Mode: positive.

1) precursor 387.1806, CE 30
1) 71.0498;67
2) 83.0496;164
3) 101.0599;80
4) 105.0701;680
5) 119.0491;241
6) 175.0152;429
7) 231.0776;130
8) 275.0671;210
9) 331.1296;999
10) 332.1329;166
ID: Ion formula probably C22H27O6+. The spectrum may be mixed. RT 210 s.

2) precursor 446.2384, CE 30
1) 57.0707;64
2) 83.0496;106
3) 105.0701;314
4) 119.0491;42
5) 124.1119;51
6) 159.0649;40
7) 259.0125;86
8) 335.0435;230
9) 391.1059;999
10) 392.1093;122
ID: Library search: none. Formula: undetermined. Low-mass fragments fit 124.1119 C8H14N+, 105.0701 C8H9+, 83.0496 C5H7O+. The spectrum may be mixed. RT 210 s.

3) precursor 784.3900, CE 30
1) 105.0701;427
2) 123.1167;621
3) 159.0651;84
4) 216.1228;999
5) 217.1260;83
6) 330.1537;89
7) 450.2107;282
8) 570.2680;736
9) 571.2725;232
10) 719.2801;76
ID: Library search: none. Formula: undetermined. Low-mass fragments fit 105.0701 C8H9+. RT 210 s.

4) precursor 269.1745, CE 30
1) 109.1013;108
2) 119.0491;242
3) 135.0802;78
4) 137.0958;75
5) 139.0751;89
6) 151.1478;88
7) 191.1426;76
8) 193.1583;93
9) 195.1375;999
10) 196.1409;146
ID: Ion C15H25O4+, likely [M+H]+ of C15H24O4; structure open. Estimated probability 0.82. RT 211 s.
Annotated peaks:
  195.1375 C12H19O2+ (loss of C3H6O2)
  193.1583 C13H21O+ (loss of C2H4O3)
  191.1426 C13H19O+ (loss of C2H6O3)
  151.1478 C11H19+
  139.0751 C8H11O2+
  137.0958 C9H13O+
  135.0802 C9H11O+
  119.0491 C8H7O+
  109.1013 C8H13+

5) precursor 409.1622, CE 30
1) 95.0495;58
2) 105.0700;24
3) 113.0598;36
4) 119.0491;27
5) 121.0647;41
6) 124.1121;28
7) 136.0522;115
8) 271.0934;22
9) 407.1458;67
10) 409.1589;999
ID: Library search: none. Formula: undetermined. Low-mass fragments fit 124.1121 C8H14N+, 121.0647 C8H9O+, 113.0598 C6H9O2+, 105.0700 C8H9+, 95.0495 C6H7O+. RT 211 s.

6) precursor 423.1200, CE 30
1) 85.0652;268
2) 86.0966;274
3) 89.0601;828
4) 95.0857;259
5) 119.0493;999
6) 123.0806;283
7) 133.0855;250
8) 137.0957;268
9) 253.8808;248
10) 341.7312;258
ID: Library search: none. Formula: undetermined. Low-mass fragments fit 123.0806 C8H11O+, 95.0857 C7H11+, 89.0601 C4H9O2+, 86.0966 C5H12N+, 85.0652 C5H9O+. RT 211 s.

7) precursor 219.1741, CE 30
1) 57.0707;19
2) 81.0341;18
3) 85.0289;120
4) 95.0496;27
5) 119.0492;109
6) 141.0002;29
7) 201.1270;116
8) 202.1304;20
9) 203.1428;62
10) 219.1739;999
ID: Composition C15H23O+; not identified further. RT 213 s.

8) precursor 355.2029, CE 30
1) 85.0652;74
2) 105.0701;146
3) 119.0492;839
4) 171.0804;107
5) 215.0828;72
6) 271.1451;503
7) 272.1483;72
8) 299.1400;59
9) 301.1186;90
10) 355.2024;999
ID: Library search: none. Formula: undetermined. Low-mass fragments fit 105.0701 C8H9+, 85.0652 C5H9O+. RT 213 s.

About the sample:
Source: Cricetulus griseus
Instrument: Thermo Q Exactive Orbitrap
Material: Golgi membrane from CHO cells
Extract: acidified chloroform/methanol (1:2)
This injection: Golgi membrane sample; chromatography: Reversed phase; ACQUITY BEH C8 column (2.1 × 100 mm, 1.7 µm)
Dataset: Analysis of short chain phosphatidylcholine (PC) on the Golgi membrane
